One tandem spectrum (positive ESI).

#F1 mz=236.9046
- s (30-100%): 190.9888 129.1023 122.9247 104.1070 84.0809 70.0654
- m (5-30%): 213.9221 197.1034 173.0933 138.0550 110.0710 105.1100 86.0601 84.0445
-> No confident match or formula. Retention time: 0.6 min.

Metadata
Source: Paenibacillus alvei
MS platform: Q Exactive
Preparation in this study: Cultures in spent coffee grounds extracted with methanol-water; reverse-phase C18 LC-MS/MS on a Q Exactive in positive ion mode.
Time: 0 days
Treatment: inoculated with Paenibacillus
Extract: methanol-water 4:1
Method: C18 positive mode Q Exactive
Material: spent coffee grounds
Title: Paenibacillus in spent coffee grounds
